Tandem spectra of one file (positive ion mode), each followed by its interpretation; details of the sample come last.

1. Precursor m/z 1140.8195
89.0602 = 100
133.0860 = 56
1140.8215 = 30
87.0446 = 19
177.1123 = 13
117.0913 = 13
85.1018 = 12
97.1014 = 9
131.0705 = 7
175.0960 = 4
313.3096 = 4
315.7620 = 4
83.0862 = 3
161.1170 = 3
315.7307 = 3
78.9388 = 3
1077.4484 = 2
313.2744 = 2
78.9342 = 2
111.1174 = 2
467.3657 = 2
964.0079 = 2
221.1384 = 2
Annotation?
[M+NH4]+ of C56H114O21; a weak lead is Polyethylene glycol cetyl ether, CCCCCCCCCCCCCCCCOCCOCCOCCOCCOCCOCCOCCOCCOCCOCCOCCOCCOCCOCCOCCOCCOCCOCCOCCOCCO or something close to it. tR 6.7 min.
Candidates for C56H114O21 [M+NH4]+, with the chance of each: Polyethylene glycol cetyl ether, CCCCCCCCCCCCCCCCOCCOCCOCCOCCOCCOCCOCCOCCOCCOCCOCCOCCOCCOCCOCCOCCOCCOCCOCCOCCO 37% | not listed 63%
Peak assignments: 85.1018: C6H13+ | 87.0446: C4H7O2+ | 89.0602: C4H9O2+ | 97.1014: C7H13+ | 117.0913: C6H13O2+ | 131.0705: C6H11O3+ | 133.0860: C6H13O3+ | 177.1123: C8H17O4+ | 313.3096: C20H41O2+ | 1140.8215: C56H118NO21+ precursor

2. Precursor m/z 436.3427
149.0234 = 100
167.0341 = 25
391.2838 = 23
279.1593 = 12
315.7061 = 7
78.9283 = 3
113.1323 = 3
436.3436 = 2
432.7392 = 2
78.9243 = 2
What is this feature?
Ion formula probably C26H46NO4+. This spectrum alone may not be enough to confirm it. tR 7.0 min.
Peak assignments: 149.0234: C8H5O3+ | 167.0341: C8H7O4+ | 279.1593: C16H23O4+ loss of C10H23N | 391.2838: C24H39O4+ loss of C2H7N | 436.3436: C26H46NO4+ precursor

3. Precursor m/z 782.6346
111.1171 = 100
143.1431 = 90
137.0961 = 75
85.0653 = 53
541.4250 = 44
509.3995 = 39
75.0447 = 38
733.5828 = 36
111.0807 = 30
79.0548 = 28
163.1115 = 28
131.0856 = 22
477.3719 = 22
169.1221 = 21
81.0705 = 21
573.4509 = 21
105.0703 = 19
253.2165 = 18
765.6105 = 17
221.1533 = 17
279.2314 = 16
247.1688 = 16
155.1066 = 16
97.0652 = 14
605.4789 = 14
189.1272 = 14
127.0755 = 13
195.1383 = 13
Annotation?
Mass differences fit NH3 to 765.6105. Fragments with one fitting formula: 131.0856 C10H11+, 111.1171 C8H15+, 105.0703 C8H9+, 85.0653 C5H9O+, 81.0705 C6H9+, 79.0548 C6H7+, 75.0447 C3H7O2+. No formula scored well. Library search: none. tR 6.8 min.

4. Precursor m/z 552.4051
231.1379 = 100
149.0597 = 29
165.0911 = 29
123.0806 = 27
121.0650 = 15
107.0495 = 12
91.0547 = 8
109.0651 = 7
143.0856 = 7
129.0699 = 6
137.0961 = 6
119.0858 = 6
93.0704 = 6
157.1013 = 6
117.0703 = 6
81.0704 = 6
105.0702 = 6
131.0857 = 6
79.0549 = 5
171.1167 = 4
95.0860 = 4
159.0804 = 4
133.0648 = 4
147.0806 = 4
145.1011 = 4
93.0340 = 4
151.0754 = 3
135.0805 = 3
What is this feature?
Candidate ion formulas, none certain: C35H54NO4+ 0.73. Assuming C35H54NO4+: fragments: 231.1379 C15H19O2+, 171.1167 C13H15+, 165.0911 C10H13O2+, 159.0804 C11H11O+, 157.1013 C12H13+, 149.0597 C9H9O2+, 147.0806 C10H11O+, 145.1011 C11H13+, 143.0856 C11H11+, 137.0961 C9H13O+, 133.0648 C9H9O+, 131.0857 C10H11+, 129.0699 C10H9+, 123.0806 C8H11O+, 121.0650 C8H9O+, 119.0858 C9H11+, 117.0703 C9H9+, 109.0651 C7H9O+, 107.0495 C7H7O+, 105.0702 C8H9+, 95.0860 C7H11+, 93.0704 C7H9+, 93.0340 C6H5O+, 91.0547 C7H7+, 81.0704 C6H9+, 79.0549 C6H7+. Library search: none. tR 7.1 min.

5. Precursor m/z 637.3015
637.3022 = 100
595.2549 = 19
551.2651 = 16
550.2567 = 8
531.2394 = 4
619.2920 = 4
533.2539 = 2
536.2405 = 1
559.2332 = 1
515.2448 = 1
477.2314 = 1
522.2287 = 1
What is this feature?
C37H41N4O6+; most likely C37H40N4O6 as [M+H]+. No structure assigned. Likely class: Tetrapyrroles and derivatives. tR 6.8 min.
Peak assignments: 531.2394: C33H31N4O3+ loss of C4H10O3 | 550.2567: C33H34N4O4+• | 551.2651: C33H35N4O4+ loss of C4H6O2 | 559.2332: C34H31N4O4+ loss of C3H10O2 | 595.2549: C34H35N4O6+ loss of C3H6 | 619.2920: C37H39N4O5+ loss of H2O | 637.3022: C37H41N4O6+ precursor

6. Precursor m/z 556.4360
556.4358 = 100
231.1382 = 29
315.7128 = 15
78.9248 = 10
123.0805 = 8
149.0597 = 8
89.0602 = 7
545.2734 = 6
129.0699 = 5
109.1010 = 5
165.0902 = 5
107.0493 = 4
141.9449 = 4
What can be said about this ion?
Fragments with one fitting formula: 129.0699 C10H9+, 109.1010 C8H13+, 89.0602 C4H9O2+. No formula scored well. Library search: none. tR 7.2 min.

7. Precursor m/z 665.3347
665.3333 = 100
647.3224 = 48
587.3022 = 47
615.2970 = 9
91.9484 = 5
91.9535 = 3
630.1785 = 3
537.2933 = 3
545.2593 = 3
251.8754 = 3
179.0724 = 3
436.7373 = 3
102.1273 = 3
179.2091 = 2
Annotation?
Fragments with one fitting formula: 102.1273 C6H16N+. Candidate ion formulas, none certain: C39H45N4O6+ 0.12. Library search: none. tR 7.1 min.

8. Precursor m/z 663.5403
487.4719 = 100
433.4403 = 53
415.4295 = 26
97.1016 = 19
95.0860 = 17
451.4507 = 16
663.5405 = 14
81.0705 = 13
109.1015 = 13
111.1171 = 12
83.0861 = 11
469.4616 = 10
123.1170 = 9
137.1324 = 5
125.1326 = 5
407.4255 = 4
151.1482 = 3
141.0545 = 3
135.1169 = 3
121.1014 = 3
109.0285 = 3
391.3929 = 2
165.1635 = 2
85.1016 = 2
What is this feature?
C37H75O9+; most likely C37H74O9 as [M+H]+. No structure assigned. tR 6.7 min.
Peak assignments: 81.0705: C6H9+ | 83.0861: C6H11+ | 95.0860: C7H11+ | 97.1016: C7H13+ | 109.1015: C8H13+ | 111.1171: C8H15+ | 123.1170: C9H15+ | 125.1326: C9H17+ | 137.1324: C10H17+ | 451.4507: C30H59O2+ | 469.4616: C30H61O3+ loss of C7H14O6 | 487.4719: C30H63O4+ loss of C7H12O5 | 663.5405: C37H75O9+ precursor

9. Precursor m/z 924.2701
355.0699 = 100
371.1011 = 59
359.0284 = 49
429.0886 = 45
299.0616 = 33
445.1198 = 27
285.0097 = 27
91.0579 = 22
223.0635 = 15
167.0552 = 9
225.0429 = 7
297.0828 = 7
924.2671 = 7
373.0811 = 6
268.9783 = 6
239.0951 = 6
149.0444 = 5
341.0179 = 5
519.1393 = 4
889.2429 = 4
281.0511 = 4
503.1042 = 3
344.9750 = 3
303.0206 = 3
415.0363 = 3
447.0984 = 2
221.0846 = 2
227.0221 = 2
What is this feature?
Likely siloxane background ion. tR 7.1 min.

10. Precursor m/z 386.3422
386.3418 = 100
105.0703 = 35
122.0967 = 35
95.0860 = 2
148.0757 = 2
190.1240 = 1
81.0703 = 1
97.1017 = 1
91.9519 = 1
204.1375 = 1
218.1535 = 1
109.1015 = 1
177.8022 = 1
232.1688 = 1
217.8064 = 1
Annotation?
A weak lead: FA 18:1 amide of phenethylamine, C26H43NO, [M+H]+. tR 6.9 min.
Peak assignments: 95.0860: C7H11+ | 105.0703: C8H9+ | 122.0967: C8H12N+ | 148.0757: C9H10NO+ | 386.3418: C26H44NO+ precursor

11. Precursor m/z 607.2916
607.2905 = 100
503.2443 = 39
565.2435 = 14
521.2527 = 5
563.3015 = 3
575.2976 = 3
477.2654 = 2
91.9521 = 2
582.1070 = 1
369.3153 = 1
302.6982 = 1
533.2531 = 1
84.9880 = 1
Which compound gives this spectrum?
Candidate ion formulas, none certain: C35H43O9+ 0.42. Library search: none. tR 7.2 min.

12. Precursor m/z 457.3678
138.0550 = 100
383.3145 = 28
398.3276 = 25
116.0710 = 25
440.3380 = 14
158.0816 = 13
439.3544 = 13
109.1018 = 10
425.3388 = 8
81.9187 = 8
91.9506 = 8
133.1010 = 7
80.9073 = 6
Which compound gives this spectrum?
Fragments with one fitting formula: 133.1010 C10H13+, 116.0710 C5H10NO2+, 109.1018 C8H13+. No formula scored well. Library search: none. tR 6.8 min.

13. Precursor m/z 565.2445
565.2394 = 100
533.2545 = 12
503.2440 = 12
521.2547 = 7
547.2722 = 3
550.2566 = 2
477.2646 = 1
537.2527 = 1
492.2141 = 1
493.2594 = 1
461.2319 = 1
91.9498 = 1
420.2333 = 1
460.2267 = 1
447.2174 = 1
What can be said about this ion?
Mass differences fit CO to 537.2527, CO2 to 521.2547. Candidate ion formulas, none certain: C32H37O9+ 0.40. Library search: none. tR 6.8 min.

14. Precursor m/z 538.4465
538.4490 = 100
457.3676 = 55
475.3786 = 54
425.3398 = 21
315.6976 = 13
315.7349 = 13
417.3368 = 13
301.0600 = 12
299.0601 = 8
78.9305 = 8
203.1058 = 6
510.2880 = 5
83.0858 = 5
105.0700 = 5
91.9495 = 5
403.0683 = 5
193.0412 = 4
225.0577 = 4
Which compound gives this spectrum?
Ion formula probably C32H60NO5+. tR 6.8 min.
Peak assignments: 83.0858: C6H11+ | 105.0700: C8H9+ | 457.3676: C30H49O3+ loss of C2H11NO2 | 475.3786: C30H51O4+ loss of C2H9NO | 538.4490: C32H60NO5+ precursor

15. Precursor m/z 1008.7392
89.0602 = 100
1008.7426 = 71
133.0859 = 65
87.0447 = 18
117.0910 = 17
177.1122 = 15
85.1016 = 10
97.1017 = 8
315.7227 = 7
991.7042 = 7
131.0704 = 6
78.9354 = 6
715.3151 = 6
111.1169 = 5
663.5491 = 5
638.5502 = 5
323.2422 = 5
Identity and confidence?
[M+NH4]+ of C50H102O18; a weak lead is CCCCCCCCCCCCCCCCOCCOCCOCCOCCOCCOCCOCCOCCOCCOCCOCCOCCOCCOCCOCCOCCOCCO or something close to it. tR 6.7 min.
Candidates for C50H102O18 [M+NH4]+, with the chance of each: CCCCCCCCCCCCCCCCOCCOCCOCCOCCOCCOCCOCCOCCOCCOCCOCCOCCOCCOCCOCCOCCOCCO 54% | not listed 46%
Peak assignments: 85.1016: C6H13+ | 87.0447: C4H7O2+ | 89.0602: C4H9O2+ | 97.1017: C7H13+ | 111.1169: C8H15+ | 117.0910: C6H13O2+ | 131.0704: C6H11O3+ | 133.0859: C6H13O3+ | 177.1122: C8H17O4+ | 323.2422: C16H35O6+ | 1008.7426: C50H106NO18+ precursor

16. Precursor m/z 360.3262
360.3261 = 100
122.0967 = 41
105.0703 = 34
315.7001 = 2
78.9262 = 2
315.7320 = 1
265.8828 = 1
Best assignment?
[M+H]+ of C24H41NO; a weak lead is C16 0 N-Acyl 2-phenylethylamine, CCCCCCCCCCCCCCCC(=O)NCCc1ccccc1 or something close to it. tR 6.9 min.
Candidates for C24H41NO [M+H]+, with the chance of each: C16 0 N-Acyl 2-phenylethylamine, CCCCCCCCCCCCCCCC(=O)NCCc1ccccc1 57% | not listed 43%
Peak assignments: 105.0703: C8H9+ | 122.0967: C8H12N+ | 360.3261: C24H42NO+ precursor

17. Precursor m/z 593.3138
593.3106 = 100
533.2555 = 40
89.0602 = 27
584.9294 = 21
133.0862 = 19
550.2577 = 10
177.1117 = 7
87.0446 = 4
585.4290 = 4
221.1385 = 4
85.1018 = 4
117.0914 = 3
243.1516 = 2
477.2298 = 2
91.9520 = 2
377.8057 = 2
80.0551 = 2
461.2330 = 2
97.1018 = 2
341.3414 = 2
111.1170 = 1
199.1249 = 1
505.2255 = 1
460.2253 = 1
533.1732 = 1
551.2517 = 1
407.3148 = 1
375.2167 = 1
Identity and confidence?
Fragments with one fitting formula: 89.0602 C4H9O2+, 87.0446 C4H7O2+, 85.1018 C6H13+. No formula scored well. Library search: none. tR 6.9 min.

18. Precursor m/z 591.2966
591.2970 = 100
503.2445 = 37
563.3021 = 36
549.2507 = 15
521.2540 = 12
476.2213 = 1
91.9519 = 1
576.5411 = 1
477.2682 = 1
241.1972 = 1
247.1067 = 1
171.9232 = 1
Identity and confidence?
Mass differences fit CO to 563.3021, C3H6 to 549.2507. Candidate ion formulas, none certain: C35H43O8+ 0.49. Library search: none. tR 7.2 min.

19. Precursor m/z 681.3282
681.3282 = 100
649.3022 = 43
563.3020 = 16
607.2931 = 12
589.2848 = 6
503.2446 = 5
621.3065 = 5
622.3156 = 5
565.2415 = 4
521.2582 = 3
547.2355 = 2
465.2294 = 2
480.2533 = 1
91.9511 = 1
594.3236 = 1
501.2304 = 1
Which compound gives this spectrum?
C39H45N4O7+; most likely C39H44N4O7 as [M+H]+. No structure assigned. Likely class: Tetrapyrroles and derivatives. tR 7.2 min.
Candidates for C39H44N4O7 [M+H]+, with the chance of each: C=Cc1c(C)c2cc3nc(c4c5nc(cc6[nH]c(cc1[nH]2)c(C)c6CC)C(C)=C5C(=O)OC4(OC)C(=O)OC)C(CCC(=O)OCCC)C3C (in silico) 11% | not listed 89%
Peak assignments: 547.2355: C33H31N4O4+ loss of C6H14O3 | 589.2848: C36H37N4O4+ loss of C3H8O3 | 607.2931: C36H39N4O5+ loss of C3H6O2 | 621.3065: C37H41N4O5+ loss of C2H4O2 | 649.3022: C38H41N4O6+ loss of CH4O | 681.3282: C39H45N4O7+ precursor

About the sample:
Source: Rivularia
Instrument: Q Exactive
Study design: Native metabolomics screen of a marine Rivularia cyanobacteria extract and its fractions for chymotrypsin-binding protease inhibitors. Purified compounds and SPE fractions were analysed by LC-MS/MS.
This injection: method: metabolomics LC-MS/MS, positive mode, Q Exactive
Dataset: Native Metabolomics Protease Inhibitor Screening of Cyanobacteria Extracts
Accession: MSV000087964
